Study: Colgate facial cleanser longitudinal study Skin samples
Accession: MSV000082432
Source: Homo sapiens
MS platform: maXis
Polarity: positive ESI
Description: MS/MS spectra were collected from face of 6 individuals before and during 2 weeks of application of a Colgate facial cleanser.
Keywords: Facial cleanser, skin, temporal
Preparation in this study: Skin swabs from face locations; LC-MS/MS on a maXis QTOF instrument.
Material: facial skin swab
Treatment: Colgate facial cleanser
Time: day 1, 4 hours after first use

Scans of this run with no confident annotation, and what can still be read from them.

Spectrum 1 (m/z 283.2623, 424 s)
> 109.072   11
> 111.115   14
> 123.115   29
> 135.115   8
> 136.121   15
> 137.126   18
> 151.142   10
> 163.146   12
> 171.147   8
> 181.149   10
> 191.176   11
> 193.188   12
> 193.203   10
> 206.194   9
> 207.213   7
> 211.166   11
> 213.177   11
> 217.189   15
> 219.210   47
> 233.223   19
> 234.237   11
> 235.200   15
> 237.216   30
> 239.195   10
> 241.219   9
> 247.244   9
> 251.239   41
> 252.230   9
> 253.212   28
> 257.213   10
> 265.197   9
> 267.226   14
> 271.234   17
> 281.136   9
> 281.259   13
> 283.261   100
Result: Best ion formula, uncertain: C18H35O2+. Much of the strong signal is not assigned to this ion.

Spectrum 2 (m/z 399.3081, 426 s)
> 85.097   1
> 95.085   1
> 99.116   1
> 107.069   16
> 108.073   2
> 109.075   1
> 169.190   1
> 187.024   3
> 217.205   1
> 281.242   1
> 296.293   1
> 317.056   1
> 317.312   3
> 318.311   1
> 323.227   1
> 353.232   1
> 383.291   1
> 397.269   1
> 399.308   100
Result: Ion C21H44NaO5+, likely [M+Na]+ of C21H44O5; structure open. Another ion of the same compound would help confirm this.
Fragment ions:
- 399.308: precursor
- 107.069: C4H11O3+
- 99.116: C7H15+
- 95.085: C7H11+

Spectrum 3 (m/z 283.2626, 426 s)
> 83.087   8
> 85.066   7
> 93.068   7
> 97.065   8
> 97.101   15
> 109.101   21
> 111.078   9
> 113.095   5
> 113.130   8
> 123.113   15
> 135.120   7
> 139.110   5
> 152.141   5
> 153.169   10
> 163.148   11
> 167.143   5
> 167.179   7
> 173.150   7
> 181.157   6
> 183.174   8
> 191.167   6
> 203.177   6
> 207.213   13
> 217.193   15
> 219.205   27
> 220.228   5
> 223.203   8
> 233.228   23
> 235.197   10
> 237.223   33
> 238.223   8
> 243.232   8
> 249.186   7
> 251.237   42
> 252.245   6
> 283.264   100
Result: Ion formula C18H35O2+; adduct and structure open. A better scan would help confirm this.

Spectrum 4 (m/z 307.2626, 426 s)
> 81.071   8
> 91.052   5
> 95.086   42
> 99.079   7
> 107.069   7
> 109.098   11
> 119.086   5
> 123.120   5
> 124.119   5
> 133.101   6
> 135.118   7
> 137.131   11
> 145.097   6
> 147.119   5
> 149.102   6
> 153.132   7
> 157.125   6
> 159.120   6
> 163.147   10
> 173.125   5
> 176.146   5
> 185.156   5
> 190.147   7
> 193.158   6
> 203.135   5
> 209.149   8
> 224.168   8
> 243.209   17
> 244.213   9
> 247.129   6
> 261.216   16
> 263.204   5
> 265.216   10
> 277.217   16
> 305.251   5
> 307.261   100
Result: Likely the lipid FA 18:3 ethyl ester (C20H34O2, [M+H]+).

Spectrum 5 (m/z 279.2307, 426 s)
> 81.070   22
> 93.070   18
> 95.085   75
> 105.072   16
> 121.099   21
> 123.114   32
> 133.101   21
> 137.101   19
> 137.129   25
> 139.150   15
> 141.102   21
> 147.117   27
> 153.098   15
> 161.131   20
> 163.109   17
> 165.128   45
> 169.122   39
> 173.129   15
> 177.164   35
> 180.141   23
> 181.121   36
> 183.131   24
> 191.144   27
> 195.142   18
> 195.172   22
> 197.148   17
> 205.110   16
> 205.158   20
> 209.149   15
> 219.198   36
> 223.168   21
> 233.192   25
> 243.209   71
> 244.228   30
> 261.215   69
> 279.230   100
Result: Ion formula C18H31O2+; adduct and structure open.

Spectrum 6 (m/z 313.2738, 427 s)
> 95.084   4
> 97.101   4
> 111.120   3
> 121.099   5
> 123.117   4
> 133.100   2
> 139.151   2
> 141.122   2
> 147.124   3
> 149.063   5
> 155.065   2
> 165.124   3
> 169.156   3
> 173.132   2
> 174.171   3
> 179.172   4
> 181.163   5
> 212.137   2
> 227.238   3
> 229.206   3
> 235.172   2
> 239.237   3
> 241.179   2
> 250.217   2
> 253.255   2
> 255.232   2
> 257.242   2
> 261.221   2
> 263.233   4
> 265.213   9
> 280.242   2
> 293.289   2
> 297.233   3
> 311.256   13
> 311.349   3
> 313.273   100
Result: Best ion formula, uncertain: C19H37O3+.

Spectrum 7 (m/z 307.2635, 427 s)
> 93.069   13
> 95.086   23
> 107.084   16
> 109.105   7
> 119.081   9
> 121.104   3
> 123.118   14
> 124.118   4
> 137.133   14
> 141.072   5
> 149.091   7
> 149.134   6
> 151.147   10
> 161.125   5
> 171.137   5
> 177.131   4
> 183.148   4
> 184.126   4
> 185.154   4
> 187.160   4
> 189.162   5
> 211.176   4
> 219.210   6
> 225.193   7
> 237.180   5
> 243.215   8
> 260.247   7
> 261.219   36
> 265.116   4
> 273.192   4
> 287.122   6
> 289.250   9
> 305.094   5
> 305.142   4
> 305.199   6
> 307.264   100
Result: A weak lead: FA 18:3 ethyl ester, C20H34O2, [M+H]+.
Fragment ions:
- 307.264: precursor
- 289.250: C20H33O+
- 261.219: C18H29O+
- 219.210: C16H27+
- 189.162: C14H21+
- 185.154: C11H21O2+
- 171.137: C10H19O2+
- 151.147: C11H19+
- 137.133: C10H17+
- 107.084: C8H11+
- 95.086: C7H11+
- 93.069: C7H9+

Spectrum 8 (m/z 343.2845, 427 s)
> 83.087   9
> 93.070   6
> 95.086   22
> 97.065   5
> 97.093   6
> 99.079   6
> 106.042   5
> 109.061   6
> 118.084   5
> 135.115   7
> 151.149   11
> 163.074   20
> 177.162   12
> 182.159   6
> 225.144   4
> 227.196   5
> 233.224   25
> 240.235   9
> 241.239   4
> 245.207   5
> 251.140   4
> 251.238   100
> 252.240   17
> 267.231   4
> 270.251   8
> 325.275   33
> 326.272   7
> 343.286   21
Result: A weak lead: MG 17:1, C20H38O4, [M+H]+. A better scan would help confirm this.
Fragment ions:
- 343.286: precursor
- 325.275: C20H37O3+
- 267.231: C17H31O2+
- 251.238: C17H31O+
- 99.079: C6H11O+
- 97.065: C6H9O+
- 95.086: C7H11+
- 93.070: C7H9+
